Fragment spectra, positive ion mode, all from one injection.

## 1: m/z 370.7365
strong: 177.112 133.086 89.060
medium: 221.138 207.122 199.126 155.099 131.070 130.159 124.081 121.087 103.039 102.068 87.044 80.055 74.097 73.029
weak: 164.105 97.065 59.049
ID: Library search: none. Formula: undetermined. By mass alone: 130.159 C8H20N+, 121.087 C5H13O3+, 103.039 C4H7O3+, 89.060 C4H9O2+, 87.044 C4H7O2+, 74.097 C4H12N+, 73.029 C3H5O2+. Often a marker: 89.060 (polyethylene glycol unit); isomers are possible. Elutes at 3.8 min.

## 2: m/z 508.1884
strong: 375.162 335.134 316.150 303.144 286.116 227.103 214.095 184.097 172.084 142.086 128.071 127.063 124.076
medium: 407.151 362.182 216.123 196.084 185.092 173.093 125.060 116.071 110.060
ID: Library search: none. Formula: undetermined. By mass alone: 125.060 C7H9O2+, 116.071 C5H10NO2+, 110.060 C6H8NO+. Elutes at 2.6 min.

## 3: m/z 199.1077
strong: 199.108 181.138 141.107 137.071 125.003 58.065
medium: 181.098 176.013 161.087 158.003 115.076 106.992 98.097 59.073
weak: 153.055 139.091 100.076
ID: Tentative composition C9H15N2O3+. Elutes at 2.4 min.

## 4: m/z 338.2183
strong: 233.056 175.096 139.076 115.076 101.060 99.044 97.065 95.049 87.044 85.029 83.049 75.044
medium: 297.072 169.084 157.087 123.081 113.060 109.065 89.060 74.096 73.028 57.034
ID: Ion C15H32NO7+, likely [M+NH4]+ of C15H28O7; structure open. This scan alone may not settle the call. Estimated probability 0.85. Elutes at 2.7 min.
Assigned peaks: 57.034 C3H5O+ | 73.028 C3H5O2+ | 75.044 C3H7O2+ | 83.049 C5H7O+ | 85.029 C4H5O2+ | 87.044 C4H7O2+ | 89.060 C4H9O2+ | 95.049 C6H7O+ | 97.065 C6H9O+ | 99.044 C5H7O2+ | 101.060 C5H9O2+ | 109.065 C7H9O+ | 113.060 C6H9O2+ | 115.076 C6H11O2+ | 123.081 C8H11O+ | 139.076 C8H11O2+ | 157.087 C8H13O3+ | 175.096 C8H15O4+

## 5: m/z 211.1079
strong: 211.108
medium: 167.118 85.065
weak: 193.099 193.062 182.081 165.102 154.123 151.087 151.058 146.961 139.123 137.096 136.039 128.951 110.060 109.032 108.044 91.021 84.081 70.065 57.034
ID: Ion C10H15N2O3+, likely [M+H]+ of C10H14N2O3; structure open. Estimated probability 0.79. Elutes at 2.1 min.
Assigned peaks: 57.034 C3H5O+ | 70.065 C4H8N+ | 84.081 C5H10N+ | 85.065 C5H9O+ | 108.044 C6H6NO+ | 110.060 C6H8NO+ | 136.039 C7H6NO2+ | 137.096 C9H13O+ | 139.123 C8H15N2+ | 151.087 C8H11N2O+ | 165.102 C9H13N2O+ | 167.118 C9H15N2O+ | 182.081 C9H12NO3+ | 211.108 C10H15N2O3+ precursor

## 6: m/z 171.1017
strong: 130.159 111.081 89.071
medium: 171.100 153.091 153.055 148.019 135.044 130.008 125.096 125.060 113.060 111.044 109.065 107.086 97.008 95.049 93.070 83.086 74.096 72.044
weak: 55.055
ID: Ion C9H15O3+, likely [M+H]+ of C9H14O3; structure open. Some main peaks are unassigned, so the spectrum may be mixed. Elutes at 3.0 min.

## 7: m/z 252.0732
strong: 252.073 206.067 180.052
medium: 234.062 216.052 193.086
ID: Ion C9H10N5O4+, likely [M+H]+ of C9H9N5O4; structure open. Estimated probability 0.78. Elutes at 2.2 min.
Ranked candidates for C9H9N5O4 [M+H]+: CC(O)C(=O)Nc1nc2ncc(=O)[nH]c2c(=O)[nH]1 (in silico) 0.07 | 2-amino-3,8-dimethyl-4,7-dioxopteridine-6-carboxylic acid, Cn1c(N)nc2c(nc(C(=O)O)c(=O)n2C)c1=O 0.05 | not listed 0.88
Assigned peaks: 180.052 C6H6N5O2+ | 206.067 C8H8N5O2+ | 216.052 C9H6N5O2+ | 234.062 C9H8N5O3+ | 252.073 C9H10N5O4+ precursor

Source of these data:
Source given for the study: Cyanobacteria
Mass spectrometer: Q Exactive
Study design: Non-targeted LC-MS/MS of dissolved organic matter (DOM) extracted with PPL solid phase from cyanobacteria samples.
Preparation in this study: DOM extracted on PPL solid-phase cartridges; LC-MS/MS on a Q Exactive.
Extract: PPL solid phase extraction
Material: dissolved organic matter PPL extract
Project: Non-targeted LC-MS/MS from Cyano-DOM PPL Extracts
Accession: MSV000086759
